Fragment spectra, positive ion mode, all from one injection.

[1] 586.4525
87.0438  7 C4H7O2+
89.0595  100 C4H9O2+
133.0859  54 C6H13O3+
144.0654  13
151.0965  8 C6H15O4+
177.1124  12 C8H17O4+
195.1231  12 C8H19O5+
239.1491  12 C10H23O6+
283.1764  10
371.2288  32
Interpretation: Likely formula C29H60O10 ([M+NH4]+, ion C29H64NO10+). Estimated probability 0.83. Elutes at 9.5 min.

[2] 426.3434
71.0854  22 C5H11+
85.1007  9 C6H13+
89.0595  100 C4H9O2+
133.0859  39 C6H13O3+
164.0535  5
177.1133  7
283.1762  9
Interpretation: [M+NH4]+ of C21H44O7; a weak lead is CCCCCCCCCOCCOCCOCCOCCOCCOCCO or something close to it. Class: Organooxygen compounds. Estimated probability 0.51. Elutes at 9.8 min.
Candidates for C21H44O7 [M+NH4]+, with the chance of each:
CCCCCCCCCOCCOCCOCCOCCOCCOCCO (0.37)
CC(C)CCCCCCOCCOCCOCCOCCOCCOCCO (in silico) (0.04)
not listed (0.59)

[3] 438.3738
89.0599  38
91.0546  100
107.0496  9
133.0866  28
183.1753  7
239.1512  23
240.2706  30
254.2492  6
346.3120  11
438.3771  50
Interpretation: Small ions: 107.0496 C7H7O+, 91.0546 C7H7+, 89.0599 C4H9O2+. Commonly read as 91.0546 (benzyl or tropylium), 89.0599 (polyethylene glycol unit), though other structures fit. No formula scored well. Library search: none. Elutes at 9.7 min.

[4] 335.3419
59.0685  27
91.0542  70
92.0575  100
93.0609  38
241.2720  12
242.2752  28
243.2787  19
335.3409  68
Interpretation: Best ion formula, uncertain: C22H43N2+. Another ion of the same compound would help confirm this. Some main peaks are unassigned, so the spectrum may be mixed. Elutes at 9.7 min.

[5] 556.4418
87.0440  7 C4H7O2+
89.0595  100 C4H9O2+
133.0858  58 C6H13O3+
149.0232  9 C8H5O3+
177.1122  13 C8H17O4+
283.1750  4 C12H27O7+
327.2021  12 C14H31O8+
371.2290  27
Interpretation: [M+NH4]+ of C28H58O9; probably Octaethylene glycol monododecyl ether, CCCCCCCCCCCCOCCOCCOCCOCCOCCOCCOCCOCCO or a near isomer. Class: Organooxygen compounds. Estimated probability 0.73. Elutes at 9.5 min.
Candidates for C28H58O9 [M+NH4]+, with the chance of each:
Octaethylene glycol monododecyl ether, CCCCCCCCCCCCOCCOCCOCCOCCOCCOCCOCCOCCO (0.73)
not listed (0.27)

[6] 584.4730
89.0595  100 C4H9O2+
91.0543  4 C7H7+
133.0858  54 C6H13O3+
177.1121  12 C8H17O4+
197.1901  26 C13H25O+
283.1769  5
327.1992  5
371.2290  40
584.4688  5 C30H66NO9+ precursor
Interpretation: [M+NH4]+ of C30H62O9; a weak lead is CCCCCCCCCCCCCCOCCOCCOCCOCCOCCOCCOCCOCCO or something close to it. Class: Organooxygen compounds. Estimated probability 0.58. Elutes at 9.6 min.
Candidates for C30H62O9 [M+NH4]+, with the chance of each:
CCCCCCCCCCCCCCOCCOCCOCCOCCOCCOCCOCCOCCO (0.58)
not listed (0.42)

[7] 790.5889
87.0440  16 C4H7O2+
89.0595  100 C4H9O2+
117.0909  23 C6H13O2+
133.0860  82 C6H13O3+
175.1339  12
177.1126  24 C8H17O4+
283.1751  8 C12H27O7+
392.2722  9
550.5229  9
591.3604  32
Interpretation: Likely formula C39H80O14 ([M+NH4]+, ion C39H84NO14+). Class: Organooxygen compounds. Estimated probability 0.75. Elutes at 9.9 min.
Candidates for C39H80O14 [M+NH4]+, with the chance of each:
CCCCCCCCCCCCCOCCOCCOCCOCCOCCOCCOCCOCCOCCOCCOCCOCCOCCO (0.30)
CCCCCCCCCCCC(C)OCCOCCOCCOCCOCCOCCOCCOCCOCCOCCOCCOCCOCCO (in silico) (0.04)
CC(C)CCCCCCCCCCOCCOCCOCCOCCOCCOCCOCCOCCOCCOCCOCCOCCOCCO (0.04)
not listed (0.62)

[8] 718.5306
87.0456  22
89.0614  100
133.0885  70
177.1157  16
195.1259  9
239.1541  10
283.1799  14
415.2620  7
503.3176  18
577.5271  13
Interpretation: Best ion formula, uncertain: C35H76NO13+. Elutes at 9.5 min.

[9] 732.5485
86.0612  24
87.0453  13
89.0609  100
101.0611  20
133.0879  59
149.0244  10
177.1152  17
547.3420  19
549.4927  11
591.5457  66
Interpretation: Ion formula C36H78NO13+; adduct and structure open. This scan alone may not settle the call. Elutes at 9.6 min.

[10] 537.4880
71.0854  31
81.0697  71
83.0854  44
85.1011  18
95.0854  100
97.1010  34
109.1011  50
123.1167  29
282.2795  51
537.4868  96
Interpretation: Small ions: 123.1167 C9H15+, 109.1011 C8H13+, 97.1010 C7H13+, 95.0854 C7H11+, 85.1011 C6H13+, 83.0854 C6H11+, 81.0697 C6H9+, 71.0854 C5H11+. No formula scored well. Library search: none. Elutes at 9.9 min.

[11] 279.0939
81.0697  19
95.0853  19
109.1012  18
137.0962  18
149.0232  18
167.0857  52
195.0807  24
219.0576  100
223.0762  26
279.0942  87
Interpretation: Ion formula C18H16OP+; adduct and structure open. Elutes at 9.9 min.

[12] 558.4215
73.0648  5 C4H9O+
85.1012  13 C6H13+
87.0440  7 C4H7O2+
89.0597  100 C4H9O2+
117.0910  7 C6H13O2+
133.0861  44 C6H13O3+
177.1127  13 C8H17O4+
215.2014  5
415.2572  4
541.3970  4
Interpretation: [M+NH4]+ of C27H56O10; best candidate, uncertain: CCCCCCCCCOCCOCCOCCOCCOCCOCCOCCOCCOCCO. Class: Organooxygen compounds. Estimated probability 0.70. Elutes at 9.8 min.
Candidates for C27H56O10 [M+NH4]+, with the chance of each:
CCCCCCCCCOCCOCCOCCOCCOCCOCCOCCOCCOCCO (0.70)
not listed (0.30)

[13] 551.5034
81.0695  79 C6H9+
83.0851  42 C6H11+
85.1007  12 C6H13+
95.0851  100 C7H11+
97.1007  37 C7H13+
109.1007  50 C8H13+
111.1163  12 C8H15+
123.1163  28 C9H15+
137.1318  14 C10H17+
551.5031  100 C35H67O4+ precursor
Interpretation: Best ion formula, uncertain: C35H67O4+. Class: Glycerolipids. Estimated probability 0.70. Elutes at 9.7 min.

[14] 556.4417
87.0438  6 C4H7O2+
89.0595  100 C4H9O2+
133.0859  59 C6H13O3+
171.1381  4 C10H19O2+
177.1126  11 C8H17O4+
327.2026  11
371.2289  33
Interpretation: [M+NH4]+ of C28H58O9; probably Octaethylene glycol monododecyl ether, CCCCCCCCCCCCOCCOCCOCCOCCOCCOCCOCCOCCO or a near isomer. Class: Organooxygen compounds. Estimated probability 0.73. Elutes at 9.9 min.
Candidates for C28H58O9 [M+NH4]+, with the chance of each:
Octaethylene glycol monododecyl ether, CCCCCCCCCCCCOCCOCCOCCOCCOCCOCCOCCOCCO (0.73)
not listed (0.27)

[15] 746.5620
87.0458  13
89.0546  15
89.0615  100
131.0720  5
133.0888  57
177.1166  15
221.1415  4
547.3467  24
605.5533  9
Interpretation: Best ion formula, uncertain: C37H80NO13+. Some main peaks are unassigned, so the spectrum may be mixed. Elutes at 9.8 min.

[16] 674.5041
87.0439  9 C4H7O2+
89.0595  100 C4H9O2+
133.0859  66 C6H13O3+
151.0966  8 C6H15O4+
177.1126  14 C8H17O4+
195.1236  10
239.1487  9 C10H23O6+
283.1763  17
327.2026  9
459.2824  17
Interpretation: Best ion formula, uncertain: C33H72NO12+. Estimated probability 0.62. Elutes at 9.5 min.
Candidates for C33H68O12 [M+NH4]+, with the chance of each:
CCCCCCCCCCCOCCOCCOCCOCCOCCOCCOCCOCCOCCOCCOCCO (0.22)
not listed (0.78)

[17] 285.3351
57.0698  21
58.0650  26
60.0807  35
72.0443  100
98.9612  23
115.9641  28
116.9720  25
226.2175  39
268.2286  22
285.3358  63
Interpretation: Ion formula C19H42N+; adduct and structure open. The selected precursor is its M+1 isotope peak. Elutes at 9.8 min.

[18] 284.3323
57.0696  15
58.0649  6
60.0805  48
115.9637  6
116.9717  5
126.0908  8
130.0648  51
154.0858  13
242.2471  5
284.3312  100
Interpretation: Likely formula C19H42N ([M]+, ion C19H42N+). Elutes at 9.8 min.

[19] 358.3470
91.0541  100 C7H7+
105.0333  7
117.0697  4 C9H9+
266.2852  29
358.3465  42 C25H44N+ precursor
Interpretation: [M]+ of C25H44N; a weak lead is benzyl-[(E)-hexadec-9-enyl]-dimethylazanium, CCCCCCC=CCCCCCCCC[N+](C)(C)Cc1ccccc1 or something close to it. Estimated probability 0.56. Elutes at 9.8 min.
Candidates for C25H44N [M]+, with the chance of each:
benzyl-[(E)-hexadec-9-enyl]-dimethylazanium, CCCCCCC=CCCCCCCCC[N+](C)(C)Cc1ccccc1 (0.56)
not listed (0.44)

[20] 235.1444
57.0699  12 C4H9+
70.0650  17 C4H8N+
110.0711  41
121.0758  17 C7H9N2+
149.1072  35 C9H13N2+ (loss of C4H6O2)
164.1305  100 C10H16N2+•
165.1386  9 C10H17N2+ (loss of C3H2O2)
179.1176  10 C10H15N2O+ (loss of C3H4O)
207.1488  10 C12H19N2O+ (loss of CO)
235.1439  71 C13H19N2O2+ precursor
Interpretation: Best ion formula, uncertain: C13H19N2O2+. Estimated probability 0.81. Elutes at 9.6 min.

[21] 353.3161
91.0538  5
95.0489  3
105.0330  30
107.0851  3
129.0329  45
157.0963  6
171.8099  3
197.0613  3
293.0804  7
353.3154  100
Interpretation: Ion formula C21H41N2O2+; adduct and structure open. This scan alone may not settle the call. Elutes at 9.5 min.

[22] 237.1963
55.0540  32 C4H7+
57.0697  5 C4H9+
73.0645  9 C4H9O+
96.0679  23
109.0757  100 C6H9N2+
121.0759  6 C7H9N2+
137.1072  8 C8H13N2+
163.1229  27 C10H15N2+ (loss of C4H10O)
165.1385  14 C10H17N2+ (loss of C4H8O)
237.1966  10 C14H25N2O+ precursor
Interpretation: Best ion formula, uncertain: C14H25N2O+. Estimated probability 0.83. Elutes at 9.5 min.

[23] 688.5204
87.0439  13 C4H7O2+
89.0595  100 C4H9O2+
101.0596  14 C5H9O2+
133.0858  62 C6H13O3+
177.1119  11 C8H17O4+
221.1407  5
327.2030  5
372.1675  4
459.2813  6
503.3075  17 C22H47O12+
Interpretation: Likely formula C34H70O12 ([M+NH4]+, ion C34H74NO12+). Class: Organooxygen compounds. Estimated probability 0.88. Elutes at 9.6 min.
Candidates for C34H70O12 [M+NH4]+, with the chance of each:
CCCCCCCCCCCCOCCOCCOCCOCCOCCOCCOCCOCCOCCOCCOCCO (0.36)
CCCCCCCCCCC(C)OCCOCCOCCOCCOCCOCCOCCOCCOCCOCCOCCO (in silico) (0.04)
not listed (0.60)

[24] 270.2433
57.0332  11 C3H5O+
57.0696  12 C4H9+
60.0441  26 C2H6NO+
67.0538  13 C5H7+
69.0695  15 C5H9+
71.0487  13 C4H7O+
81.0695  17 C6H9+
95.0851  12 C7H11+
242.2478  100 C15H32NO+ (loss of CO)
270.2428  23 C16H32NO2+ precursor
Interpretation: Likely formula C16H31NO2 ([M+H]+, ion C16H32NO2+). Estimated probability 0.86. Elutes at 9.6 min.

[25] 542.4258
89.0596  100 C4H9O2+
97.1013  6 C7H13+
133.0859  62 C6H13O3+
151.0965  8 C6H15O4+
177.1123  11 C8H17O4+
195.1231  13 C8H19O5+
239.1493  11 C10H23O6+
283.1765  11 C15H25NO4+•
287.2221  5 C16H31O4+
327.2027  40
Interpretation: Likely formula C27H56O9 ([M+NH4]+, ion C27H60NO9+). Estimated probability 0.82. Elutes at 9.5 min.
Candidates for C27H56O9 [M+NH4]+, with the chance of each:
CCCCCCCCCCCOCCOCCOCCOCCOCCOCCOCCOCCO (0.13)
not listed (0.87)

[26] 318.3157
58.0651  42 C3H8N+
91.0541  100 C7H7+
226.2531  29 C15H32N+ (loss of C7H8)
318.3157  33 C22H40N+ precursor
Interpretation: [M]+ of C22H40N; probably Benzalkonium, CCCCCCCCCCCCC[N+](C)(C)Cc1ccccc1 or a near isomer. Class: Benzene and substituted derivatives. Estimated probability 0.79. Elutes at 9.6 min.
Candidates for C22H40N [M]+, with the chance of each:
Benzalkonium, CCCCCCCCCCCCC[N+](C)(C)Cc1ccccc1 (0.79)
not listed (0.21)

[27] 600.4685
87.0439  8 C4H7O2+
89.0596  100 C4H9O2+
126.0548  6
133.0859  70 C6H13O3+
144.0655  10
177.1123  14 C8H17O4+
221.1388  5 C10H21O5+
283.1763  4
371.2297  10
415.2560  27
Interpretation: [M+NH4]+ of C30H62O10; probably Polidocanol, CCCCCCCCCCCCOCCOCCOCCOCCOCCOCCOCCOCCOCCO or a near isomer. Class: Organooxygen compounds. Estimated probability 0.85. Elutes at 9.8 min.
Candidates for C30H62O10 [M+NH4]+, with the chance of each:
Polidocanol, CCCCCCCCCCCCOCCOCCOCCOCCOCCOCCOCCOCCOCCO (0.85)
not listed (0.15)

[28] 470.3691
71.0859  21 C5H11+
73.0651  5 C4H9O+
85.1016  15 C6H13+
89.0602  100 C4H9O2+
117.0918  4 C6H13O2+
133.0868  51
177.1137  11 C11H15NO+•
327.2048  8
453.3480  5
Interpretation: [M+NH4]+ of C23H48O8; best candidate, uncertain: CCCCCCCCCOCCOCCOCCOCCOCCOCCOCCO. Class: Organooxygen compounds. Estimated probability 0.61. Elutes at 9.8 min.
Candidates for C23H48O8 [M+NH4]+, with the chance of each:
CCCCCCCCCOCCOCCOCCOCCOCCOCCOCCO (0.61)
not listed (0.39)

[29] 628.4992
87.0438  9 C4H7O2+
89.0595  100 C4H9O2+
95.0855  5 C7H11+
133.0859  56 C6H13O3+
177.1123  14 C8H17O4+
179.1792  5 C13H23+
197.1903  21 C13H25O+
327.2040  4
415.2554  32
Interpretation: [M+NH4]+ of C32H66O10; a weak lead is CCCCCCCCCCCCCCOCCOCCOCCOCCOCCOCCOCCOCCOCCO or something close to it. Class: Organooxygen compounds. Estimated probability 0.64. Elutes at 9.5 min.
Candidates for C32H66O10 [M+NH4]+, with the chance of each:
CCCCCCCCCCCCCCOCCOCCOCCOCCOCCOCCOCCOCCOCCO (0.64)
not listed (0.36)

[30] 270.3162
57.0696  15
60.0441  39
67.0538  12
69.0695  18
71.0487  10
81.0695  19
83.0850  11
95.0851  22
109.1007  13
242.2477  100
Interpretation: Best ion formula, uncertain: C18H40N+. The call may need more than this one scan. Some main peaks are unassigned, so the spectrum may be mixed. Elutes at 9.5 min.

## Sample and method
Species: Escherichia coli
Instrument: Orbitrap ID-X
Study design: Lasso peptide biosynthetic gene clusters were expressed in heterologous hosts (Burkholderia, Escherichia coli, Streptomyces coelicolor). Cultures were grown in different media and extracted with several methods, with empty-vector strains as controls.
Method: Orbitrap ID-X LC-MS/MS
Extract: butanol
Dataset: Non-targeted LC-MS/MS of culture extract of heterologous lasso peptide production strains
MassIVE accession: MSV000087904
